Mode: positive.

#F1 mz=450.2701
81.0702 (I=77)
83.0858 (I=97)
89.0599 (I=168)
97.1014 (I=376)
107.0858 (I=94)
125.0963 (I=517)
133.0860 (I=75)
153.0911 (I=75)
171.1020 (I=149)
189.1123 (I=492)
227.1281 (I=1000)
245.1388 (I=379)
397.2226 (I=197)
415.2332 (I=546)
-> Tentative composition C21H40NO9+. RT 4.4 min.
Fragment ions: 81.0702 C6H9+ | 83.0858 C6H11+ | 89.0599 C4H9O2+ | 97.1014 C7H13+ | 107.0858 C8H11+ | 125.0963 C8H13O+ | 133.0860 C6H13O3+ | 153.0911 C9H13O2+ | 171.1020 C9H15O3+ | 189.1123 C9H17O4+ | 227.1281 C12H19O4+ | 245.1388 C12H21O5+ | 397.2226 C21H33O7+ loss of 2 H2O + NH3 | 415.2332 C21H35O8+ loss of H2O + NH3

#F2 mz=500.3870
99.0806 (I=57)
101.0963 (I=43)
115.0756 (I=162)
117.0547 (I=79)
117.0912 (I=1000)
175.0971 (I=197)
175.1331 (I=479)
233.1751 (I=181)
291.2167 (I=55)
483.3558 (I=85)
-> By mass alone: 117.0912 C6H13O2+, 117.0547 C5H9O3+, 115.0756 C6H11O2+, 99.0806 C6H11O+. Candidate ion formulas, none certain: C28H55NO4P+, score 0.25. RT 4.3 min.

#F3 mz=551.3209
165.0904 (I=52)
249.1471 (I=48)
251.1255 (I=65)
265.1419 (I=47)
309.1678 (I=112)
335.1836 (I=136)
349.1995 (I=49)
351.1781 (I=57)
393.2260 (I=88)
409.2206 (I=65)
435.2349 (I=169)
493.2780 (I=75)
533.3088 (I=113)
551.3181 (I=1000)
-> Tentative composition C28H48NaO9+. RT 4.2 min.
Fragment ions: 165.0904 C10H13O2+ | 249.1471 C13H22NaO3+ | 251.1255 C12H20NaO4+ | 265.1419 C13H22NaO4+ | 309.1678 C15H26NaO5+ | 335.1836 C17H28NaO5+ | 349.1995 C18H30NaO5+ | 351.1781 C17H28NaO6+ | 393.2260 C20H34NaO6+ loss of C8H14O3 | 409.2206 C20H34NaO7+ loss of C8H14O2 | 435.2349 C22H36NaO7+ loss of C6H12O2 | 493.2780 C25H42NaO8+ loss of C3H6O | 533.3088 C28H46NaO8+ loss of H2O | 551.3181 C28H48NaO9+ precursor

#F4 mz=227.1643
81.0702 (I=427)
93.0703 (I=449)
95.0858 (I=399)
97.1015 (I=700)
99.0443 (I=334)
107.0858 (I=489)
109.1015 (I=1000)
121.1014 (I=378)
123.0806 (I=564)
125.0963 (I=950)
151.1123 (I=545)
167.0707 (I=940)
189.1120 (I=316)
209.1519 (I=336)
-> C13H23O3+; most likely C13H22O3 as [M+H]+. No structure assigned. RT 4.2 min.
Fragment ions: 81.0702 C6H9+ loss of C7H14O3 | 93.0703 C7H9+ loss of C6H14O3 | 95.0858 C7H11+ loss of C6H12O3 | 97.1015 C7H13+ loss of C6H10O3 | 99.0443 C5H7O2+ loss of C8H16O | 107.0858 C8H11+ loss of C5H12O3 | 109.1015 C8H13+ loss of C5H10O3 | 121.1014 C9H13+ loss of C4H10O3 | 123.0806 C8H11O+ loss of C5H12O2 | 125.0963 C8H13O+ loss of C5H10O2 | 151.1123 C10H15O+ loss of C3H8O2

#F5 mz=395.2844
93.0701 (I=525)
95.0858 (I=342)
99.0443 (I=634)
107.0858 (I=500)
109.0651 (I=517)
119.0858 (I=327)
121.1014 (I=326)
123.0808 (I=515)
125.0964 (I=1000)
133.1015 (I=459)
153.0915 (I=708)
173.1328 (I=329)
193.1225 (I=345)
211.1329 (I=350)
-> By mass alone: 173.1328 C13H17+, 153.0915 C9H13O2+, 133.1015 C10H13+, 125.0964 C8H13O+, 123.0808 C8H11O+, 121.1014 C9H13+, 119.0858 C9H11+, 109.0651 C7H9O+, 107.0858 C8H11+, 99.0443 C5H7O2+, 95.0858 C7H11+, 93.0701 C7H9+. RT 4.1 min.

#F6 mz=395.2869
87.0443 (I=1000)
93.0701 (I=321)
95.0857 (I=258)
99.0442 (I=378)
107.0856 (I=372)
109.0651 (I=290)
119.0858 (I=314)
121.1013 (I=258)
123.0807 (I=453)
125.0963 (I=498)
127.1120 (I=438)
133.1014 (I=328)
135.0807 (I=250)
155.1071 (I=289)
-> By mass alone: 155.1071 C9H15O2+, 135.0807 C9H11O+, 133.1014 C10H13+, 127.1120 C8H15O+, 125.0963 C8H13O+, 123.0807 C8H11O+, 121.1013 C9H13+, 119.0858 C9H11+, 109.0651 C7H9O+, 107.0856 C8H11+, 99.0442 C5H7O2+, 95.0857 C7H11+, 93.0701 C7H9+, 87.0443 C4H7O2+. RT 4.2 min.

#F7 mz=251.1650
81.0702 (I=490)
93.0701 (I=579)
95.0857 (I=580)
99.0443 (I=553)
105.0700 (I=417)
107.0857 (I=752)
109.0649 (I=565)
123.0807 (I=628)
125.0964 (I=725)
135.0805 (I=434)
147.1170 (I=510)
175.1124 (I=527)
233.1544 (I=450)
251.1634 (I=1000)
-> C15H23O3+; most likely C15H22O3 as [M+H]+. No structure assigned. A better scan would help confirm this. RT 4.3 min.
Fragment ions: 81.0702 C6H9+ loss of C9H14O3 | 93.0701 C7H9+ loss of C8H14O3 | 95.0857 C7H11+ loss of C8H12O3 | 99.0443 C5H7O2+ loss of C10H16O | 105.0700 C8H9+ loss of C7H14O3 | 107.0857 C8H11+ loss of C7H12O3 | 109.0649 C7H9O+ loss of C8H14O2 | 123.0807 C8H11O+ loss of C7H12O2 | 125.0964 C8H13O+ loss of C7H10O2 | 135.0805 C9H11O+ loss of C6H12O2 | 147.1170 C11H15+ loss of C4H8O3 | 175.1124 C12H15O+ loss of C3H8O2 | 233.1544 C15H21O2+ loss of H2O | 251.1634 C15H23O3+ precursor
Structure candidates for C15H22O3 [M+H]+, most likely first: 2-cis,4-trans-xanthoxin, CC(C=CC12OC1(C)CC(O)CC2(C)C)=CC=O, p=24% | none of these, p=76%

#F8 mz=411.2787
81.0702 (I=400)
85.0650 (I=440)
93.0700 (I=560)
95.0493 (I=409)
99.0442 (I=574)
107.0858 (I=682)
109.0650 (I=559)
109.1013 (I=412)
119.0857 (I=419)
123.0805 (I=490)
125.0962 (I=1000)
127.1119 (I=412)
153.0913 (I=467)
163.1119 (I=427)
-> By mass alone: 163.1119 C11H15O+, 153.0913 C9H13O2+, 127.1119 C8H15O+, 125.0962 C8H13O+, 123.0805 C8H11O+, 119.0857 C9H11+, 109.1013 C8H13+, 109.0650 C7H9O+, 107.0858 C8H11+, 99.0442 C5H7O2+, 95.0493 C6H7O+, 93.0700 C7H9+, 85.0650 C5H9O+, 81.0702 C6H9+. RT 4.1 min.

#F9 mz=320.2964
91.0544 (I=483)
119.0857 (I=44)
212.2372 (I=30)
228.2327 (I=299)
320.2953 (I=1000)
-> C21H38NO+; most likely C21H38NO as [M]+. No structure assigned. Class: Benzene and substituted derivatives. RT 4.3 min.
Fragment ions: 91.0544 C7H7+ | 119.0857 C9H11+ | 212.2372 C14H30N+ loss of C7H8O | 228.2327 C14H30NO+ loss of C7H8 | 320.2953 C21H38NO+ precursor
Structure candidates for C21H38NO [M]+, most likely first: benzyl-(12-hydroxydodecyl)-dimethylazanium, C[N+](C)(CCCCCCCCCCCCO)Cc1ccccc1, p=30% | benzyl-(2-hydroxydodecyl)-dimethylazanium, CCCCCCCCCCC(O)C[N+](C)(C)Cc1ccccc1, p=12% | benzyl-(11-hydroxydodecyl)-dimethylazanium, CC(O)CCCCCCCCCC[N+](C)(C)Cc1ccccc1, p=10% | none of these, p=48%

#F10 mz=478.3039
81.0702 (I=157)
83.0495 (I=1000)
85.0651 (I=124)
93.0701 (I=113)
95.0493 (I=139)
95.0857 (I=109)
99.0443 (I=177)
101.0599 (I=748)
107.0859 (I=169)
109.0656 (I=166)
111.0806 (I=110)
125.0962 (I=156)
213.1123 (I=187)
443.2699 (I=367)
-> Tentative composition C23H44NO9+. RT 4.2 min.
Fragment ions: 81.0702 C6H9+ | 83.0495 C5H7O+ | 85.0651 C5H9O+ | 93.0701 C7H9+ | 95.0493 C6H7O+ | 95.0857 C7H11+ | 99.0443 C5H7O2+ | 101.0599 C5H9O2+ | 107.0859 C8H11+ | 109.0656 C7H9O+ | 111.0806 C7H11O+ | 125.0962 C8H13O+ | 213.1123 C11H17O4+

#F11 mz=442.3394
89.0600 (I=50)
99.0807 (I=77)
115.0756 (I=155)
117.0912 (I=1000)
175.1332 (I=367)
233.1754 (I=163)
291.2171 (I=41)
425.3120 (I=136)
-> Likely PPG (7), CC(O)COC(C)COC(C)COC(C)COC(C)COC(C)COC(C)CO (C21H44O8, [M+NH4]+). Class: Organooxygen compounds. RT 4.0 min.
Fragment ions: 89.0600 C4H9O2+ from *COC(C)CO | 99.0807 C6H11O+ | 115.0756 C6H11O2+ | 117.0912 C6H13O2+ | 175.1332 C9H19O3+ | 233.1754 C12H25O4+ | 425.3120 C21H45O8+ loss of NH3
Structure candidates for C21H44O8 [M+NH4]+, most likely first: PPG (7), CC(O)COC(C)COC(C)COC(C)COC(C)COC(C)COC(C)CO, p=76% | CC(O)COCC(C)OCC(C)OCC(C)OCC(C)OCC(C)OCC(C)O, p=4% | none of these, p=20%

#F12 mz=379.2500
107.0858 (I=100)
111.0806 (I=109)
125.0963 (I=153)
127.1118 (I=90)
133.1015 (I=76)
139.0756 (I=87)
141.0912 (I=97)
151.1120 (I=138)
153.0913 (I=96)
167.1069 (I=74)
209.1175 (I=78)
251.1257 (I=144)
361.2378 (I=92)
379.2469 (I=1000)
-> C22H35O5+; most likely C22H34O5 as [M+H]+. No structure assigned. RT 4.3 min.
Fragment ions: 107.0858 C8H11+ | 111.0806 C7H11O+ | 125.0963 C8H13O+ | 127.1118 C8H15O+ | 133.1015 C10H13+ | 139.0756 C8H11O2+ | 141.0912 C8H13O2+ | 151.1120 C10H15O+ | 153.0913 C9H13O2+ | 167.1069 C10H15O2+ | 209.1175 C12H17O3+ loss of C10H18O2 | 361.2378 C22H33O4+ loss of H2O | 379.2469 C22H35O5+ precursor

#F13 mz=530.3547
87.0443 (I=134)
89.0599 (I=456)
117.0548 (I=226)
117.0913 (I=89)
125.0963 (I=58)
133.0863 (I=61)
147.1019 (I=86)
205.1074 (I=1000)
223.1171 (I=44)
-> C24H52NO11+; most likely C24H48O11 as [M+NH4]+. No structure assigned. RT 4.1 min.
Fragment ions: 87.0443 C4H7O2+ | 89.0599 C4H9O2+ | 117.0548 C5H9O3+ | 117.0913 C6H13O2+ | 125.0963 C8H13O+ | 133.0863 C6H13O3+ | 147.1019 C7H15O3+ | 205.1074 C9H17O5+ | 223.1171 C9H19O6+

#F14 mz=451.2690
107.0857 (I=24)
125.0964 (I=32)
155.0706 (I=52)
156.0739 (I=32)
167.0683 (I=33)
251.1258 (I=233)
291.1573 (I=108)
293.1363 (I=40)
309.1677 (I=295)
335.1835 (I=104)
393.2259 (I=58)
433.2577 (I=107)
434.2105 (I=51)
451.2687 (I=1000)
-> Mass differences fit H2O to 433.2577. By mass alone: 155.0706 C8H11O3+, 125.0964 C8H13O+, 107.0857 C8H11+. RT 4.1 min.

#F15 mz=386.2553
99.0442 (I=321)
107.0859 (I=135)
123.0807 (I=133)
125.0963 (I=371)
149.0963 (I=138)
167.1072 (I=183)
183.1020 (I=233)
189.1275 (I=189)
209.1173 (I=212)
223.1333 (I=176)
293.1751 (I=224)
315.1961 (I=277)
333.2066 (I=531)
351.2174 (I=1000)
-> Tentative composition C20H36NO6+. RT 4.1 min.
Fragment ions: 99.0442 C5H7O2+ | 107.0859 C8H11+ | 123.0807 C8H11O+ | 125.0963 C8H13O+ | 149.0963 C10H13O+ | 167.1072 C10H15O2+ | 183.1020 C10H15O3+ | 189.1275 C13H17O+ loss of C7H19NO5 | 209.1173 C12H17O3+ loss of C8H19NO3 | 223.1333 C13H19O3+ loss of C7H17NO3 | 293.1751 C17H25O4+ loss of C3H11NO2 | 315.1961 C20H27O3+ loss of H9NO3 | 333.2066 C20H29O4+ loss of 2 H2O + NH3 | 351.2174 C20H31O5+ loss of H2O + NH3

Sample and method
Species named by the depositors: Homo sapiens
Acquired on: Q Exactive
Sample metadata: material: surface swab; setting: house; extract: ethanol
Data set: Homechem LCMS data
Accession: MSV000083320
